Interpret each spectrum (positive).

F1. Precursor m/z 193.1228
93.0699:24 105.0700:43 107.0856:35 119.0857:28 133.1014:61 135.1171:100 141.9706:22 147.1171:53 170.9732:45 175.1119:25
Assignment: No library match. Candidate ion formulas, none certain: C12H17O2+, score 0.81. Under C12H17O2+: peaks explained: 175.1119 C12H15O+, 147.1171 C11H15+, 135.1171 C10H15+, 133.1014 C10H13+, 119.0857 C9H11+, 107.0856 C8H11+, 105.0700 C8H9+, 93.0699 C7H9+. Losses from the precursor: H2O to 175.1119, CH2O2 to 147.1171, C2H4O2 to 133.1014. Elutes at 155 s.

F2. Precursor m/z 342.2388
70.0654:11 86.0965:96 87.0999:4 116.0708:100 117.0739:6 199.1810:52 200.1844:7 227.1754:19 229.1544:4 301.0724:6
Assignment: Tentatively Ile-Ile-Pro, CCC(C)C(N)C(=O)NC(C(=O)N1CCCC1C(=O)O)C(C)CC or a related isomer (C17H31N3O4, [M+H]+). Class: Carboxylic acids and derivatives. Estimated probability 0.52. Elutes at 143 s.
Chance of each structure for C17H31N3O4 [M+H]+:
Ile-Ile-Pro, CCC(C)C(N)C(=O)NC(C(=O)N1CCCC1C(=O)O)C(C)CC: 25%
Ile-Leu-Pro, CCC(C)C(N)C(=O)NC(CC(C)C)C(=O)N1CCCC1C(=O)O: 8%
Leu-Ile-Pro, CCC(C)C(NC(=O)C(N)CC(C)C)C(=O)N1CCCC1C(=O)O: 5%
Leu-Leu-Pro, CC(C)CC(N)C(=O)NC(CC(C)C)C(=O)N1CCCC1C(=O)O: 5%
other: 57%
Annotated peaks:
70.0654 C4H8N+
86.0965 C5H12N+
116.0708 C5H10NO2+
199.1810 C11H23N2O+ (C6H9NO3 lost)
227.1754 C12H23N2O2+ (C5H9NO2 lost)
229.1544 C11H21N2O3+ (C6H11NO lost)

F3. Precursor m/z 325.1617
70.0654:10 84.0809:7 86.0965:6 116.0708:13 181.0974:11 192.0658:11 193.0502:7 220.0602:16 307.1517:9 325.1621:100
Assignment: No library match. No formula scored well. Losses from the precursor: H2O to 307.1517. Fragments with one fitting formula: 116.0708 C5H10NO2+, 86.0965 C5H12N+, 84.0809 C5H10N+, 70.0654 C4H8N+. Often a marker: 86.0965 (leucine or isoleucine immonium), 84.0809 (lysine or pipecolate immonium), 70.0654 (proline immonium); isomers are possible. Elutes at 142 s.

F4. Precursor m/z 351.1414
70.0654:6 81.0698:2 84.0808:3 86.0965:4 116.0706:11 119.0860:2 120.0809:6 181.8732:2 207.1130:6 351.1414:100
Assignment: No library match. No formula scored well. Fragments with one fitting formula: 120.0809 C8H10N+, 119.0860 C9H11+, 116.0706 C5H10NO2+, 86.0965 C5H12N+, 84.0808 C5H10N+, 81.0698 C6H9+, 70.0654 C4H8N+. Often a marker: 120.0809 (phenylalanine immonium), 86.0965 (leucine or isoleucine immonium), 84.0808 (lysine or pipecolate immonium); isomers are possible. Elutes at 152 s.

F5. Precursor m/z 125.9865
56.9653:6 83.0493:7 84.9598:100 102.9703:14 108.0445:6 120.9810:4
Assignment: Probably not a sample metabolite as such: calcium adduct ion, CaC3H4NO2+. Estimated probability 0.65. Elutes at 152 s.

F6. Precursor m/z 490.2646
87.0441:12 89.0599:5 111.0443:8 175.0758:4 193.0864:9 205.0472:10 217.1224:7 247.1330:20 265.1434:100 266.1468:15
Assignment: Likely formula C23H36O10 ([M+NH4]+, ion C23H40NO10+). Estimated probability 0.79. Elutes at 150 s.
Annotated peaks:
87.0441 C4H7O2+
89.0599 C4H9O2+
111.0443 C6H7O2+
175.0758 C11H11O2+
193.0864 C11H13O3+
217.1224 C14H17O2+
247.1330 C15H19O3+
265.1434 C15H21O4+

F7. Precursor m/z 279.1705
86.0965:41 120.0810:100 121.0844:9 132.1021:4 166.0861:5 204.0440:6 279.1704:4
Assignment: Tentatively H-Phe-Leu-OH, CC(C)CC(NC(=O)C(N)Cc1ccccc1)C(=O)O or a related isomer (C15H22N2O3, [M+H]+). Class: Carboxylic acids and derivatives. Estimated probability 0.54. Elutes at 156 s.
Annotated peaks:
86.0965 C5H12N+ (C10H11NO3 lost)
120.0810 C8H10N+ (C7H13NO3 lost)
132.1021 C6H14NO2+ (C9H9NO lost)
166.0861 C9H12NO2+ (C6H11NO lost)
279.1704 C15H23N2O3+ precursor

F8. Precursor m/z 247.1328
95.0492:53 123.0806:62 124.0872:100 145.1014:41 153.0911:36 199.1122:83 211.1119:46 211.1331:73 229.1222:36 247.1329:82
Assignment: The ion is C15H19O3+. Estimated probability 0.99. Elutes at 150 s.
Annotated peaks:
95.0492 C6H7O+ (C9H12O2 lost)
123.0806 C8H11O+ (C7H8O2 lost)
145.1014 C11H13+ (C4H6O3 lost)
153.0911 C9H13O2+ (C6H6O lost)
199.1122 C14H15O+ (CH4O2 lost)
211.1119 C15H15O+ (2 H2O lost)
229.1222 C15H17O2+ (H2O lost)
247.1329 C15H19O3+ precursor

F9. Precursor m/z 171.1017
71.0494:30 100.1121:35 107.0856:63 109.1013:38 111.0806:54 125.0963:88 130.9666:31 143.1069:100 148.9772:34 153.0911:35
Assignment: Likely formula C9H14O3 ([M+H]+, ion C9H15O3+). Estimated probability 0.88. Elutes at 158 s.
Annotated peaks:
71.0494 C4H7O+ (C5H8O2 lost)
107.0856 C8H11+ (CH2O2 + H2O lost)
109.1013 C8H13+ (CH2O3 lost)
111.0806 C7H11O+ (C2H4O2 lost)
125.0963 C8H13O+ (CH2O2 lost)
143.1069 C8H15O2+ (CO lost)
153.0911 C9H13O2+ (H2O lost)

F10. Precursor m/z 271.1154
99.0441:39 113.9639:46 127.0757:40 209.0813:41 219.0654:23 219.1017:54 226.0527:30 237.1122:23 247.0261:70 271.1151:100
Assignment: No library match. No formula scored well. Fragments with one fitting formula: 127.0757 C7H11O2+, 99.0441 C5H7O2+. Elutes at 158 s.

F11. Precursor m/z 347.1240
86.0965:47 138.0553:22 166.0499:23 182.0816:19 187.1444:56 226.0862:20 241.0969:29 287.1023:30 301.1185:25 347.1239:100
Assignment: Tentative composition C17H19N2O6+. Estimated probability 0.78. Elutes at 156 s.
Annotated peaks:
86.0965 C5H12N+
138.0553 C7H8NO2+
166.0499 C8H8NO3+ (C9H11NO3 lost)
182.0816 C9H12NO3+ (C8H7NO3 lost)
226.0862 C14H12NO2+ (C3H7NO4 lost)
241.0969 C14H13N2O2+ (C3H6O4 lost)
287.1023 C15H15N2O4+ (C2H4O2 lost)
301.1185 C16H17N2O4+ (CH2O2 lost)
347.1239 C17H19N2O6+ precursor

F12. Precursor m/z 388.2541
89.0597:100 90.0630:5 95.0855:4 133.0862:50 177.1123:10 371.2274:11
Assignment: [M+NH4]+ of C16H34O9, probably Octaethylene glycol, OCCOCCOCCOCCOCCOCCOCCOCCO. Class: Organooxygen compounds. Estimated probability 0.90. Elutes at 144 s.
Chance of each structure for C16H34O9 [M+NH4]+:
Octaethylene glycol, OCCOCCOCCOCCOCCOCCOCCOCCO: 90%
other: 10%
Annotated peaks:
89.0597 C4H9O2+ (piece *CCOCCO)
95.0855 C7H11+
133.0862 C6H13O3+ (piece *CCOCCOCCO)
177.1123 C8H17O4+ (piece *CCOCCOCCOCCO)
371.2274 C16H35O9+ (NH3 lost)

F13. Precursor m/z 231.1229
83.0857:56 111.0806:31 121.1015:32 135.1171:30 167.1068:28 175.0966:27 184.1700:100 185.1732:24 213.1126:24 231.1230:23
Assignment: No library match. No formula scored well. Losses from the precursor: H2O to 213.1126, CH2O2 + H2O to 167.1068. Fragments with one fitting formula: 121.1015 C9H13+, 111.0806 C7H11O+, 83.0857 C6H11+. Elutes at 157 s.

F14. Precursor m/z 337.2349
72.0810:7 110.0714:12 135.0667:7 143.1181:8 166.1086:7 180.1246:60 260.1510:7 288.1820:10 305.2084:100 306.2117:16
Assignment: Tentative composition C18H34NaO4+. The call may need more than this one scan. Estimated probability 0.65. Elutes at 148 s.
Annotated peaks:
305.2084 C17H30NaO3+ (CH4O lost)

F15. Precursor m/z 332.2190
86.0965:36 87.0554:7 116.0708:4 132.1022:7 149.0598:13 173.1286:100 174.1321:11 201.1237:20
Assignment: Tentatively Ser-Ile-Leu, CCC(C)C(NC(=O)C(N)CO)C(=O)NC(CC(C)C)C(=O)O or a related isomer (C15H29N3O5, [M+H]+). Class: Carboxylic acids and derivatives. Estimated probability 0.51. Elutes at 154 s.
Chance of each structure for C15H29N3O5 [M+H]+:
Ser-Ile-Ile, CCC(C)C(NC(=O)C(NC(=O)C(N)CO)C(C)CC)C(=O)O: 16%
Ser-Ile-Leu, CCC(C)C(NC(=O)C(N)CO)C(=O)NC(CC(C)C)C(=O)O: 10%
Ser-Leu-Leu, CC(C)CC(NC(=O)C(CC(C)C)NC(=O)C(N)CO)C(=O)O: 4%
Ser-Leu-Ile, CCC(C)C(NC(=O)C(CC(C)C)NC(=O)C(N)CO)C(=O)O: 4%
other: 66%
Annotated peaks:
86.0965 C5H12N+
87.0554 C3H7N2O+
116.0708 C5H10NO2+
132.1022 C6H14NO2+
149.0598 C9H9O2+ (C6H21N3O3 lost)
173.1286 C8H17N2O2+ (C7H13NO3 lost)
201.1237 C9H17N2O3+ (C6H13NO2 lost)

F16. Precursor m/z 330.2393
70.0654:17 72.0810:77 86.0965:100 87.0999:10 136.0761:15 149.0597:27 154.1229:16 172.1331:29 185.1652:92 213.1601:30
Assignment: Likely formula C16H31N3O4 ([M+H]+, ion C16H32N3O4+). Estimated probability 0.96. Elutes at 143 s.
Chance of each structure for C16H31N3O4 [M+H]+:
Leu-Val-Val, CC(C)CC(N)C(=O)NC(C(=O)NC(C(=O)O)C(C)C)C(C)C: 11%
Ile-Val-Val, CCC(C)C(N)C(=O)NC(C(=O)NC(C(=O)O)C(C)C)C(C)C: 5%
Val-Ile-Val, CCC(C)C(NC(=O)C(N)C(C)C)C(=O)NC(C(=O)O)C(C)C: 5%
Val-Leu-Val, CC(C)CC(NC(=O)C(N)C(C)C)C(=O)NC(C(=O)O)C(C)C: 3%
other: 76%
Annotated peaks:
70.0654 C4H8N+
72.0810 C4H10N+
86.0965 C5H12N+
136.0761 C8H10NO+ (C8H22N2O3 lost)
149.0597 C9H9O2+ (C7H23N3O2 lost)
154.1229 C9H16NO+ (C7H16N2O3 lost)
172.1331 C9H18NO2+ (C7H14N2O2 lost)
185.1652 C10H21N2O+ (C6H11NO3 lost)
213.1601 C11H21N2O2+ (C5H11NO2 lost)

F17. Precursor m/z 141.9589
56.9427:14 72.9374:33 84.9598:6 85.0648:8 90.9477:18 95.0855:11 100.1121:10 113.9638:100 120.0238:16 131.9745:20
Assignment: Likely inorganic or metal-containing ion. Estimated probability 0.80. Elutes at 152 s.

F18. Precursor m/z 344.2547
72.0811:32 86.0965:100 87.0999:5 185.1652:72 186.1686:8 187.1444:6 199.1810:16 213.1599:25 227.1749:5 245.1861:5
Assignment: Tentatively Val-Leu-Ile, CCC(C)C(NC(=O)C(CC(C)C)NC(=O)C(N)C(C)C)C(=O)O or a related isomer (C17H33N3O4, [M+H]+). Class: Polypeptides. Estimated probability 0.52. Elutes at 157 s.
Chance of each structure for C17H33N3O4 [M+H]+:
Val-Ile-Ile, CCC(C)C(NC(=O)C(NC(=O)C(N)C(C)C)C(C)CC)C(=O)O: 6%
Val-Ile-Leu, CCC(C)C(NC(=O)C(N)C(C)C)C(=O)NC(CC(C)C)C(=O)O: 4%
Val-Leu-Ile, CCC(C)C(NC(=O)C(CC(C)C)NC(=O)C(N)C(C)C)C(=O)O: 3%
other: 87%
Annotated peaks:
72.0811 C4H10N+
86.0965 C5H12N+
185.1652 C10H21N2O+ (C7H13NO3 lost)
187.1444 C9H19N2O2+ (C8H15NO2 lost)
199.1810 C11H23N2O+ (C6H11NO3 lost)
213.1599 C11H21N2O2+ (C6H13NO2 lost)
227.1749 C12H23N2O2+ (C5H11NO2 lost)
245.1861 C12H25N2O3+ (C5H9NO lost)

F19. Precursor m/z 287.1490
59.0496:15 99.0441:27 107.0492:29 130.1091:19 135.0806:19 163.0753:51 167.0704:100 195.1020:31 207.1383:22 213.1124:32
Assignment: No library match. No formula scored well. Fragments with one fitting formula: 135.0806 C9H11O+, 107.0492 C7H7O+, 99.0441 C5H7O2+, 59.0496 C3H7O+. Elutes at 157 s.

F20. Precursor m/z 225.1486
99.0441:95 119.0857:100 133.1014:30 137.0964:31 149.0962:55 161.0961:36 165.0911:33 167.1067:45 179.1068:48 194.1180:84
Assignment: Likely formula C13H20O3 ([M+H]+, ion C13H21O3+). Estimated probability 0.87. Elutes at 159 s.
Annotated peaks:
99.0441 C5H7O2+ (C8H14O lost)
119.0857 C9H11+ (C4H10O3 lost)
133.1014 C10H13+ (C3H8O3 lost)
137.0964 C9H13O+ (C4H8O2 lost)
149.0962 C10H13O+ (C3H8O2 lost)
161.0961 C11H13O+ (C2H8O2 lost)
165.0911 C10H13O2+ (C3H8O lost)
167.1067 C10H15O2+ (C3H6O lost)
179.1068 C11H15O2+ (C2H6O lost)

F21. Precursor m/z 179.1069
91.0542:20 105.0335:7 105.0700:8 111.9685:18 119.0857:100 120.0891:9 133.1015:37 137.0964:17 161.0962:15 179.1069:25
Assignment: Likely formula C11H14O2 ([M+H]+, ion C11H15O2+). Estimated probability 0.76. Elutes at 160 s.
Annotated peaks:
91.0542 C7H7+ (C4H8O2 lost)
105.0335 C7H5O+ (C4H10O lost)
105.0700 C8H9+ (C3H6O2 lost)
119.0857 C9H11+ (C2H4O2 lost)
133.1015 C10H13+ (CH2O2 lost)
137.0964 C9H13O+ (C2H2O lost)
161.0962 C11H13O+ (H2O lost)
179.1069 C11H15O2+ precursor

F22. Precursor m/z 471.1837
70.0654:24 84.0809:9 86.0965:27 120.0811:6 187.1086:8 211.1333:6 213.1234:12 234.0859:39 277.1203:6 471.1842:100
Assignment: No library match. No formula scored well. Fragments with one fitting formula: 120.0811 C8H10N+, 86.0965 C5H12N+, 84.0809 C5H10N+, 70.0654 C4H8N+. Often a marker: 120.0811 (phenylalanine immonium), 86.0965 (leucine or isoleucine immonium), 84.0809 (lysine or pipecolate immonium); isomers are possible. Elutes at 146 s.

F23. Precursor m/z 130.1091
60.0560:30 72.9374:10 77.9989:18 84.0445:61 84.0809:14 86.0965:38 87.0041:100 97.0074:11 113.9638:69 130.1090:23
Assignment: Likely formula C4H11N5 ([M+H]+, ion C4H12N5+). Some main peaks are unassigned, so the spectrum may be mixed. Elutes at 142 s.

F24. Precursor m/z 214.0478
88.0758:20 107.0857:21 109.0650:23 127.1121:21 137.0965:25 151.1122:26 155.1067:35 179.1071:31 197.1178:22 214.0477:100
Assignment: The ion is C10H9NNaO3+. Another ion of the same compound would help confirm this. Some main peaks are unassigned, so the spectrum may be mixed. Elutes at 147 s.

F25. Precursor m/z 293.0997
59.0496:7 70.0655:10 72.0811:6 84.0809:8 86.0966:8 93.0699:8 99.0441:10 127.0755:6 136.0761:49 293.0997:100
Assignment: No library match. No formula scored well. Fragments with one fitting formula: 136.0761 C8H10NO+, 127.0755 C7H11O2+, 99.0441 C5H7O2+, 93.0699 C7H9+, 86.0966 C5H12N+, 84.0809 C5H10N+, 72.0811 C4H10N+, 70.0655 C4H8N+, 59.0496 C3H7O+. Often a marker: 136.0761 (tyrosine immonium), 86.0966 (leucine or isoleucine immonium), 84.0809 (lysine or pipecolate immonium); isomers are possible. Elutes at 148 s.

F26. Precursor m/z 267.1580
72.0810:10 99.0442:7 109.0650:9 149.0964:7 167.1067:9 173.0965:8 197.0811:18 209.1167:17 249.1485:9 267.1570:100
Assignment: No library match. No formula scored well. Losses from the precursor: H2O to 249.1485. Fragments with one fitting formula: 149.0964 C10H13O+, 109.0650 C7H9O+, 99.0442 C5H7O2+, 72.0810 C4H10N+. Elutes at 145 s.

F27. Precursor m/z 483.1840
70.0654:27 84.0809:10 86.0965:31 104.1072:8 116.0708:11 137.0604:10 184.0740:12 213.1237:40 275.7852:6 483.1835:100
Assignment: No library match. No formula scored well. Fragments with one fitting formula: 137.0604 C8H9O2+, 116.0708 C5H10NO2+, 104.1072 C5H14NO+, 86.0965 C5H12N+, 84.0809 C5H10N+, 70.0654 C4H8N+. Often a marker: 104.1072 (choline), 84.0809 (lysine or pipecolate immonium), 70.0654 (proline immonium); isomers are possible. Elutes at 154 s.

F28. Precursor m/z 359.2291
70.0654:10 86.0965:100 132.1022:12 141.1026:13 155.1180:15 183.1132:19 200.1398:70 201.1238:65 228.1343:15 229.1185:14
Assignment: Tentatively Asn-Leu-Ile, CCC(C)C(NC(=O)C(CC(C)C)NC(=O)C(N)CC(N)=O)C(=O)O or a related isomer (C16H30N4O5, [M+H]+). Class: Polypeptides. Estimated probability 0.52. Elutes at 153 s.
Annotated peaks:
70.0654 C4H8N+
86.0965 C5H12N+
132.1022 C6H14NO2+
141.1026 C7H13N2O+
155.1180 C8H15N2O+
183.1132 C9H15N2O2+ (C7H16N2O3 lost)
200.1398 C9H18N3O2+ (C7H13NO3 lost)
201.1238 C9H17N2O3+ (C7H14N2O2 lost)
228.1343 C10H18N3O3+ (C6H13NO2 lost)
229.1185 C10H17N2O4+ (C6H14N2O lost)

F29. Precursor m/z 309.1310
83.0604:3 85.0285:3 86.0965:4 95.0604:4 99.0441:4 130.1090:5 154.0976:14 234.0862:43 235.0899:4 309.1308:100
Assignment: Likely formula C14H22O6 ([M+Na]+, ion C14H22NaO6+). Class: Benzene and substituted derivatives. This scan alone may not settle the call. Estimated probability 0.92. Elutes at 157 s.
Chance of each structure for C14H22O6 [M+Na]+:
COc1cc(CCCO)cc(OC)c1OC(CO)CO: 31%
other: 69%
Annotated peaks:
85.0285 C4H5O2+
99.0441 C5H7O2+
234.0862 C11H15NaO4+•
309.1308 C14H22NaO6+ precursor

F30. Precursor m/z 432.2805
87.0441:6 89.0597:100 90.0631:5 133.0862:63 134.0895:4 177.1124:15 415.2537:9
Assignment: [M+NH4]+ of C18H38O10, probably Nonaethylene glycol, OCCOCCOCCOCCOCCOCCOCCOCCOCCO. Class: Organooxygen compounds. Estimated probability 0.88. Elutes at 150 s.
Chance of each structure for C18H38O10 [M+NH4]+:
Nonaethylene glycol, OCCOCCOCCOCCOCCOCCOCCOCCOCCO: 88%
other: 12%
Annotated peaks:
87.0441 C4H7O2+
89.0597 C4H9O2+ (piece *CCOCCO)
133.0862 C6H13O3+ (piece *CCOCCOCCO)
177.1124 C8H17O4+ (piece *CCOCCOCCOCCO)
415.2537 C18H39O10+ (NH3 lost)

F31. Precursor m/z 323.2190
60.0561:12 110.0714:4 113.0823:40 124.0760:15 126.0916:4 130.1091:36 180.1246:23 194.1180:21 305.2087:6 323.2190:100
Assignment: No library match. Candidate ion formulas, none certain: C15H27N6O2+, score 0.82. If right, neutral C15H26N6O2, [M+H]+. Under C15H27N6O2+: fragments: 305.2087 C15H25N6O+, 194.1180 C11H16NO2+, 180.1246 C8H14N5+, 126.0916 C7H12NO+, 124.0760 C7H10NO+, 113.0823 C4H9N4+, 110.0714 C5H8N3+. Losses from the precursor: H2O to 305.2087. Elutes at 148 s.

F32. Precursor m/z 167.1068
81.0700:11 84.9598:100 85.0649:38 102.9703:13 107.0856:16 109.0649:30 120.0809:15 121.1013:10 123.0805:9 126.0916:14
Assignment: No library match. No formula scored well. Losses from the precursor: CH2O2 to 121.1013, C2H4O2 to 107.0856. Fragments with one fitting formula: 126.0916 C7H12NO+, 123.0805 C8H11O+, 121.1013 C9H13+, 120.0809 C8H10N+, 109.0649 C7H9O+, 107.0856 C8H11+, 85.0649 C5H9O+, 81.0700 C6H9+. Often a marker: 120.0809 (phenylalanine immonium); isomers are possible. Elutes at 154 s.

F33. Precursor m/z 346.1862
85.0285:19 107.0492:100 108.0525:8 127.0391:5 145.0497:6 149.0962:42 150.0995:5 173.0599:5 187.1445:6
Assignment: Tentatively Rhododendrin, CC(CCc1ccc(O)cc1)OC1OC(CO)C(O)C(O)C1O or a related isomer (C16H24O7, [M+NH4]+). Class: Fatty Acyls. Estimated probability 0.70. Elutes at 152 s.
Chance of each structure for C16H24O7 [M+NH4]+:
Rhododendrin, CC(CCc1ccc(O)cc1)OC1OC(CO)C(O)C(O)C1O: 70%
CC(O)CCc1ccc(OC2OC(CO)C(O)C(O)C2O)cc1: 6%
other: 24%
Annotated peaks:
85.0285 C4H5O2+
107.0492 C7H7O+
127.0391 C6H7O3+
145.0497 C6H9O4+
149.0962 C10H13O+ (C6H15NO6 lost)
173.0599 C11H9O2+ (C5H19NO5 lost)

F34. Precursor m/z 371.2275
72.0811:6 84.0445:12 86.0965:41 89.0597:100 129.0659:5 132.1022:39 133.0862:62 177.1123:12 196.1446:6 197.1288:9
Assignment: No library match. No formula scored well. Fragments with one fitting formula: 133.0862 C6H13O3+, 132.1022 C6H14NO2+, 129.0659 C5H9N2O2+, 89.0597 C4H9O2+, 86.0965 C5H12N+, 84.0445 C4H6NO+, 72.0811 C4H10N+. Often a marker: 133.0862 (polyethylene glycol unit), 89.0597 (polyethylene glycol unit), 86.0965 (leucine or isoleucine immonium); isomers are possible. Elutes at 144 s.
